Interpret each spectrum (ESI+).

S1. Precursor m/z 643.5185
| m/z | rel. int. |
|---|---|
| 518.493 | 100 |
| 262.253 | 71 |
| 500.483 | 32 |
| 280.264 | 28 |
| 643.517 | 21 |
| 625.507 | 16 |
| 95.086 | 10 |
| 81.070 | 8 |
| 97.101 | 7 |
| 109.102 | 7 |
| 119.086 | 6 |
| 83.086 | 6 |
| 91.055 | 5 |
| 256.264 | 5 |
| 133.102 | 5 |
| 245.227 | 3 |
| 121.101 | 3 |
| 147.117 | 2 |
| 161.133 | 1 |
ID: C36H72N2O5P+; most likely C36H71N2O5P as [M+H]+. No structure assigned. Estimated probability 0.73. RT 18.6 min.
Peak assignments: 643.517: C36H72N2O5P+ (precursor); 625.507: C36H70N2O4P+ (loss of H2O); 518.493: C34H64NO2+ (loss of C2H8NO3P); 500.483: C34H62NO+ (loss of C2H10NO4P); 280.264: C18H34NO+; 262.253: C18H32N+; 256.264: C16H34NO+; 133.102: C10H13+; 119.086: C9H11+; 109.102: C8H13+; 97.101: C7H13+; 95.086: C7H11+; 91.055: C7H7+; 83.086: C6H11+; 81.070: C6H9+
Possible structures for C36H71N2O5P [M+H]+ (probability): CCCCCCCCCC=CCCC=CC(O)C(COP(=O)(O)CCN)NC(=O)CCCCCCCCCCCCCCC, p=57%; something else, p=43%

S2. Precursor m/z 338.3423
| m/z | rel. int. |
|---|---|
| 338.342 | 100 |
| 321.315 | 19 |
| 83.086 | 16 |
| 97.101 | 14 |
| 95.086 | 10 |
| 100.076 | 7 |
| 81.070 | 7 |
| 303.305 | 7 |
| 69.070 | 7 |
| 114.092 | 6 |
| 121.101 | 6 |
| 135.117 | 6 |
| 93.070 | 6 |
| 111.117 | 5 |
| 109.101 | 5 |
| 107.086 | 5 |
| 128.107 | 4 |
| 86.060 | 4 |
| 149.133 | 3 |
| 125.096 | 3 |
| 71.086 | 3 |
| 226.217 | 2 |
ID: C22H44NO+; most likely C22H43NO as [M+H]+. No structure assigned. Class: Fatty Acyls. Estimated probability 0.95. RT 18.9 min.
Peak assignments: 338.342: C22H44NO+ (precursor); 321.315: C22H41O+ (loss of NH3); 303.305: C22H39+ (loss of H2O + NH3); 226.217: C14H28NO+ (loss of C8H16); 149.133: C11H17+ (loss of C11H27NO); 135.117: C10H15+; 128.107: C7H14NO+; 125.096: C8H13O+; 121.101: C9H13+; 114.092: C6H12NO+; 111.117: C8H15+; 109.101: C8H13+; 107.086: C8H11+; 100.076: C5H10NO+; 97.101: C7H13+; 95.086: C7H11+; 93.070: C7H9+; 86.060: C4H8NO+; 83.086: C6H11+; 81.070: C6H9+; 71.086: C5H11+; 69.070: C5H9+

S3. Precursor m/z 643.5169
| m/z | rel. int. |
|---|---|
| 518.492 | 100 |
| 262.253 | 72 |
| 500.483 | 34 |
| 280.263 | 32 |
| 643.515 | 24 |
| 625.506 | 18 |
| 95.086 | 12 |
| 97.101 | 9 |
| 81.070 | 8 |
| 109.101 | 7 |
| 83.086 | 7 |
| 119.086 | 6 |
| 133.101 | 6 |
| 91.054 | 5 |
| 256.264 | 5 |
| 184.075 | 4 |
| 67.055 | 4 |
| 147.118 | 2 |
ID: C36H72N2O5P+; most likely C36H71N2O5P as [M+H]+. No structure assigned. Estimated probability 0.73. RT 19.1 min.
Peak assignments: 643.515: C36H72N2O5P+ (precursor); 625.506: C36H70N2O4P+ (loss of H2O); 518.492: C34H64NO2+ (loss of C2H8NO3P); 500.483: C34H62NO+ (loss of C2H10NO4P); 280.263: C18H34NO+; 262.253: C18H32N+; 256.264: C16H34NO+; 133.101: C10H13+; 119.086: C9H11+; 109.101: C8H13+; 97.101: C7H13+; 95.086: C7H11+; 91.054: C7H7+; 83.086: C6H11+; 81.070: C6H9+
Possible structures for C36H71N2O5P [M+H]+ (probability): CCCCCCCCCC=CCCC=CC(O)C(COP(=O)(O)CCN)NC(=O)CCCCCCCCCCCCCCC, p=57%; something else, p=43%

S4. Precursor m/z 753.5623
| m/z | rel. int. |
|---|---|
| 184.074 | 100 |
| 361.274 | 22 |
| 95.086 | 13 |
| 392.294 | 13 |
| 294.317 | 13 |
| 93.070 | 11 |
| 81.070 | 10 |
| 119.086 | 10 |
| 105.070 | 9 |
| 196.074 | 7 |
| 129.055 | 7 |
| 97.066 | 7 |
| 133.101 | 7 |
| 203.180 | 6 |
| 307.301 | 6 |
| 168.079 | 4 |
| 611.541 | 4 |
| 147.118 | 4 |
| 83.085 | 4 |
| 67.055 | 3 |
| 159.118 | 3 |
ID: Ion formula C43H79NO7P+; adduct and structure open. Class: Glycerophospholipids. The selected precursor is its M+1 isotope peak. Estimated probability 0.94. RT 19.3 min.

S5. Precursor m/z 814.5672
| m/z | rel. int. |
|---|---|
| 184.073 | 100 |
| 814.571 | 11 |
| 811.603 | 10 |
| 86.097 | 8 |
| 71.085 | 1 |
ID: Tentative composition C46H82NNaO7P+. This scan alone may not settle the call. Estimated probability 0.57. RT 19.5 min.
Peak assignments: 814.571: C46H82NNaO7P+ (precursor); 86.097: C5H12N+

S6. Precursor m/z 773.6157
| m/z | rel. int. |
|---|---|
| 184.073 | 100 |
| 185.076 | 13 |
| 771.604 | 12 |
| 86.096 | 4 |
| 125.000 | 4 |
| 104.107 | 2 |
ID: Likely the lipid SM 38:2;O3 (C43H85N2O7P, [M+H]+). Estimated probability 0.86. RT 19.8 min.
Peak assignments: 86.096: C5H12N+

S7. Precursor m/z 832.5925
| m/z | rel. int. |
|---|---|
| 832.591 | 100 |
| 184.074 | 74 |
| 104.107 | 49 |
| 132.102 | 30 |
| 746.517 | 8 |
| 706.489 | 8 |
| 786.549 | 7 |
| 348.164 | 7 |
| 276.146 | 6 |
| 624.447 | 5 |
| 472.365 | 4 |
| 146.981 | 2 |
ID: Low-mass fragments fit 132.102 C6H14NO2+, 104.107 C5H14NO+. RT 19.9 min.

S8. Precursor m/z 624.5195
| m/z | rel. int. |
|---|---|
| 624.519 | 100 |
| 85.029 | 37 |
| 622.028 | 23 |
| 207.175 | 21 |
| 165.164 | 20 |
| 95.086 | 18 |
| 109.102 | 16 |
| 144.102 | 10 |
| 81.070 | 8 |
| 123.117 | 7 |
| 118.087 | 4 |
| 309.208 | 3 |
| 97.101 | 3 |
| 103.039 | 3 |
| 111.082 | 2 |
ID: Low-mass fragments fit 165.164 C12H21+, 144.102 C7H14NO2+, 123.117 C9H15+, 118.087 C5H12NO2+, 109.102 C8H13+, 103.039 C4H7O3+, 97.101 C7H13+, 95.086 C7H11+, 85.029 C4H5O2+, 81.070 C6H9+. RT 20.3 min.

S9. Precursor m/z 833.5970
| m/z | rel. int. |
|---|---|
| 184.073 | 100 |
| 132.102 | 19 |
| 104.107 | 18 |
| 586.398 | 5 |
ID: A weak lead: PC 36:3;O2, C44H82NO10P, [M+NH4]+. Estimated probability 0.54. RT 20.4 min.
Peak assignments: 132.102: C6H14NO2+; 104.107: C5H14NO+

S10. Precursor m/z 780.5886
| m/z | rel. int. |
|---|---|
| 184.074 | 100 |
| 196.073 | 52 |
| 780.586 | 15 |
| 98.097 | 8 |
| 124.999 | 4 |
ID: Tentative composition C45H83NO7P+. RT 20.5 min.
Peak assignments: 780.586: C45H83NO7P+ (precursor); 196.073: C6H15NO4P+; 124.999: C2H6O4P+; 98.097: C6H12N+

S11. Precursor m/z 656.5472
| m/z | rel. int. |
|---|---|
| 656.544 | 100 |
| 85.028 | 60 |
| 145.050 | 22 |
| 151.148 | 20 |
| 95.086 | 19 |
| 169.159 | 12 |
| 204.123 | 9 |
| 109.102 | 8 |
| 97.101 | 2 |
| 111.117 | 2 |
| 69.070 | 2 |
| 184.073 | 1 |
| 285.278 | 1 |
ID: Low-mass fragments fit 169.159 C11H21O+, 151.148 C11H19+, 109.102 C8H13+, 95.086 C7H11+, 85.028 C4H5O2+. RT 20.5 min.

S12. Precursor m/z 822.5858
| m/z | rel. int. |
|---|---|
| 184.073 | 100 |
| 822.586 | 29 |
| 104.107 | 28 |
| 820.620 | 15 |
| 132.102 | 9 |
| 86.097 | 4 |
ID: Low-mass fragments fit 132.102 C6H14NO2+, 104.107 C5H14NO+. RT 20.6 min.

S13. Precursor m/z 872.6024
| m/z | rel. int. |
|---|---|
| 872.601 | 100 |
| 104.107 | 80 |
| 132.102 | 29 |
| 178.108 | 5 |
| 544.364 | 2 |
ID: Tentative composition C54H82NO8+. RT 20.6 min.
Peak assignments: 872.601: C54H82NO8+ (precursor); 178.108: C7H16NO4+; 132.102: C6H14NO2+; 104.107: C5H14NO+

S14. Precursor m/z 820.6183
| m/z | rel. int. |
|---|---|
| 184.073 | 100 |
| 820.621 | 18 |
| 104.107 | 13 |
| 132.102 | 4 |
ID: C48H87NO7P+; most likely C48H86NO7P as [M+H]+. No structure assigned. Estimated probability 0.85. RT 20.7 min.
Peak assignments: 820.621: C48H87NO7P+ (precursor); 104.107: C5H14NO+

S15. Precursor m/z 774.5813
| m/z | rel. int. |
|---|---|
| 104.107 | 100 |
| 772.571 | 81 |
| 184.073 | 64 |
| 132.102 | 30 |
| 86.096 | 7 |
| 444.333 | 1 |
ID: Low-mass fragments fit 104.107 C5H14NO+, 86.096 C5H12N+. RT 20.7 min.

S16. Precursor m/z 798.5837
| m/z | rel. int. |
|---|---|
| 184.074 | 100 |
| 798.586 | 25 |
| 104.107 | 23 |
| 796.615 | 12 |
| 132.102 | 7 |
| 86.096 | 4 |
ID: Low-mass fragments fit 132.102 C6H14NO2+, 104.107 C5H14NO+. RT 20.8 min.

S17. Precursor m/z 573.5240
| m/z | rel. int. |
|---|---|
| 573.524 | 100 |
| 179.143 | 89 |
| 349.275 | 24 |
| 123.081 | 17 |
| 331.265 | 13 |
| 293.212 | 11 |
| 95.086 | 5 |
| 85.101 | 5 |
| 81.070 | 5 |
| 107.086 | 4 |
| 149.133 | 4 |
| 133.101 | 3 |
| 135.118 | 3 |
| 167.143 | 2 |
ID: Tentative formulas, best first: C38H69O3+ (score 0.85, explains 91%). If right, neutral C38H68O3, [M+H]+. If C38H69O3+: main product ions: 349.275 C22H37O3+, 293.212 C18H29O3+, 179.143 C12H19O+, 149.133 C11H17+, 123.081 C8H11O+, 107.086 C8H11+, 95.086 C7H11+, 85.101 C6H13+, 81.070 C6H9+. RT 21.0 min.

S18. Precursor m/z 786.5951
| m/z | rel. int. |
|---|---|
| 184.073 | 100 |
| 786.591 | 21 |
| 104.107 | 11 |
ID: Tentative composition C44H85NO8P+. Another ion of the same compound would help confirm this. Estimated probability 0.83. RT 21.2 min.
Peak assignments: 104.107: C5H14NO+

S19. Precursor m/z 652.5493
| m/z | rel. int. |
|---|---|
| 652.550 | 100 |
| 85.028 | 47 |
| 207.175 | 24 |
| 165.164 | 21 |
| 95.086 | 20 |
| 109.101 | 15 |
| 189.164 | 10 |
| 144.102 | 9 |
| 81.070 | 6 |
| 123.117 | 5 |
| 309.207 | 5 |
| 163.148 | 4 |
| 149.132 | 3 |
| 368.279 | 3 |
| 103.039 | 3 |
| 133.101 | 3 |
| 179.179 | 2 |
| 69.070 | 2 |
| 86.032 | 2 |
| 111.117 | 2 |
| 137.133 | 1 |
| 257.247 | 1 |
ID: Tentative formulas, best first: C39H74NO6+ (score 0.67, explains 98%). If C39H74NO6+: assigned ions: 368.279 C21H38NO4+, 309.207 C18H29O4+, 207.175 C14H23O+, 189.164 C14H21+, 179.179 C13H23+, 165.164 C12H21+, 163.148 C12H19+, 149.132 C11H17+, 133.101 C10H13+, 123.117 C9H15+, 109.101 C8H13+, 103.039 C4H7O3+, 95.086 C7H11+, 85.028 C4H5O2+, 81.070 C6H9+, 69.070 C5H9+. RT 21.3 min.

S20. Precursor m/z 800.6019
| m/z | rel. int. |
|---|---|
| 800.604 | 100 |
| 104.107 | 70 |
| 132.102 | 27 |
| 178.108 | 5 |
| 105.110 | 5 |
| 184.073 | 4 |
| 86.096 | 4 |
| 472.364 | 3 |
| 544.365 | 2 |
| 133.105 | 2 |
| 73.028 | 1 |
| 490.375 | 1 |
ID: Tentative composition C48H82NO8+. RT 21.7 min.
Peak assignments: 800.604: C48H82NO8+ (precursor); 472.364: C26H50NO6+; 178.108: C7H16NO4+; 132.102: C6H14NO2+; 104.107: C5H14NO+; 86.096: C5H12N+

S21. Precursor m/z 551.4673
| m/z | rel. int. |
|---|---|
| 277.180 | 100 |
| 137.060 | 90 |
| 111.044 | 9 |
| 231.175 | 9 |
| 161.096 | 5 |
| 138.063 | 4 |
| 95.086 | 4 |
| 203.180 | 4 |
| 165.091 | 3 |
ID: Tentative formulas, best first: C34H63O5+ (score 0.85, explains 94%). If C34H63O5+: fragment formulas: 277.180 C17H25O3+, 231.175 C16H23O+, 161.096 C11H13O+, 137.060 C8H9O2+, 111.044 C6H7O2+. RT 22.1 min.

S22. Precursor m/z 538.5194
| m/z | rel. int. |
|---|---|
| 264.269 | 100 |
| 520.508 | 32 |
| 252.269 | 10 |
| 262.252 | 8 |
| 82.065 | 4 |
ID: C34H68NO3+; most likely C34H67NO3 as [M+H]+. No structure assigned. Class: Sphingolipids. Estimated probability 0.82. RT 22.1 min.
Peak assignments: 520.508: C34H66NO2+ (loss of H2O); 264.269: C18H34N+; 262.252: C18H32N+; 252.269: C17H34N+

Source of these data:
Source: Orbicella faveolata
Instrument: impact II
Preparation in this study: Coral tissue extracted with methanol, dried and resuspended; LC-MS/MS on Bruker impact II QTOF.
Run details: treatment: amoxicillin and epoxy; health: healthy (SCTLD absent); time: Fall; setting: ECA; material: coral tissue extract
Study: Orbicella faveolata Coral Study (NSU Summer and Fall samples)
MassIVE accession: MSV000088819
